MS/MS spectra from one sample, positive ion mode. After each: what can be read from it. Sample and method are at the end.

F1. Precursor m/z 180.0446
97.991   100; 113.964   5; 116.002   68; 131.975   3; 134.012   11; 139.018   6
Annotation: Reads as calcium adduct ion (CaC6H10N3O+). Retention time: 3.6 min.

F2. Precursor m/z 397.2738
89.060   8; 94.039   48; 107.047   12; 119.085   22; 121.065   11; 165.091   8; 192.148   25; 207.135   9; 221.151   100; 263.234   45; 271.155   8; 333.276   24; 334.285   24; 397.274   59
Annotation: Low-mass fragments fit 165.091 C10H13O2+, 121.065 C8H9O+, 119.085 C9H11+, 89.060 C4H9O2+. No formula scored well. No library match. Retention time: 5.6 min.

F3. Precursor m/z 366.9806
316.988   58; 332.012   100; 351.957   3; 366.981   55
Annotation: Candidate ion formulas, none certain: C13H13Cl2O6S+ 0.09. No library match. Retention time: 7.2 min.

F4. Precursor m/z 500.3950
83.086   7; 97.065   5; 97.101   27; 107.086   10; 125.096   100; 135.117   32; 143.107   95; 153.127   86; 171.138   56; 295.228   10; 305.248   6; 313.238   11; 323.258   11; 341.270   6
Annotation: Ion C28H54NO6+, likely [M+NH4]+ of C28H50O6; structure open. Retention time: 8.8 min.
Peak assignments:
  83.086 = C6H11+
  97.065 = C6H9O+
  97.101 = C7H13+
  107.086 = C8H11+
  125.096 = C8H13O+
  135.117 = C10H15+
  143.107 = C8H15O2+
  153.127 = C10H17O+
  171.138 = C10H19O2+
  295.228 = C18H31O3+
  313.238 = C18H33O4+
  323.258 = C20H35O3+
  341.270 = C20H37O4+

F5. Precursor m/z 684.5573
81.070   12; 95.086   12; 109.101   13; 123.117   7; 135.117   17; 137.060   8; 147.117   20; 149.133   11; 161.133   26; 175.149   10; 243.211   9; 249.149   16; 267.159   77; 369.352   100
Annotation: Best ion formula, uncertain: C43H74NO5+. Retention time: 10.0 min.
Peak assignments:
  81.070 = C6H9+
  95.086 = C7H11+
  109.101 = C8H13+
  123.117 = C9H15+
  135.117 = C10H15+
  137.060 = C8H9O2+
  147.117 = C11H15+
  149.133 = C11H17+
  161.133 = C12H17+
  175.149 = C13H19+
  243.211 = C18H27+
  249.149 = C15H21O3+
  267.159 = C15H23O4+
  369.352 = C27H45+

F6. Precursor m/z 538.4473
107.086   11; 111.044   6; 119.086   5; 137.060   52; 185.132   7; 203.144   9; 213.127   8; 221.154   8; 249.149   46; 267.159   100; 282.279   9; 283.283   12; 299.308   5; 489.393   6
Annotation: Best ion formula, uncertain: C32H60NO5+. Retention time: 10.4 min.
Peak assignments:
  107.086 = C8H11+
  111.044 = C6H7O2+
  119.086 = C9H11+
  137.060 = C8H9O2+
  185.132 = C14H17+
  203.144 = C14H19O+
  213.127 = C15H17O+
  221.154 = C14H21O2+
  249.149 = C15H21O3+
  267.159 = C15H23O4+
  282.279 = C18H36NO+
  489.393 = C31H53O4+ (loss of CH7NO)

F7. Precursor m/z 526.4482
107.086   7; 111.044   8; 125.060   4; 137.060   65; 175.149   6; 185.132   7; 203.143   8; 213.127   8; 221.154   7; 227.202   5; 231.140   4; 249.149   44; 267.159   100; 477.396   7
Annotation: Ion C31H60NO5+, likely [M+NH4]+ of C31H56O5; structure open. Retention time: 10.5 min.
Peak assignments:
  107.086 = C8H11+
  111.044 = C6H7O2+
  125.060 = C7H9O2+
  137.060 = C8H9O2+
  175.149 = C13H19+
  185.132 = C14H17+
  203.143 = C14H19O+
  213.127 = C15H17O+
  221.154 = C14H21O2+
  249.149 = C15H21O3+
  267.159 = C15H23O4+
Possible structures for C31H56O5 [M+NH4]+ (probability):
  bis(2-ethylhexyl) 2-[(E)-10-oxoundec-2-enyl]butanedioate, CCCCC(CC)COC(=O)CC(CC=CCCCCCCC(C)=O)C(=O)OCC(CC)CCCC 0.18
  something else 0.82

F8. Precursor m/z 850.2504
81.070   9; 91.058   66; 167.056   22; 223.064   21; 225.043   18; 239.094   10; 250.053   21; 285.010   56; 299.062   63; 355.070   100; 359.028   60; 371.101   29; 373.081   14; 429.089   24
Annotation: Reads as siloxane background ion. Retention time: 10.8 min.

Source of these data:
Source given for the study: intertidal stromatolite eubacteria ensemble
MS platform: Q Exactive
Preparation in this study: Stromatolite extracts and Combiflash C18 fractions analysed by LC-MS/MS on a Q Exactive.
Setting: intertidal pool
Study: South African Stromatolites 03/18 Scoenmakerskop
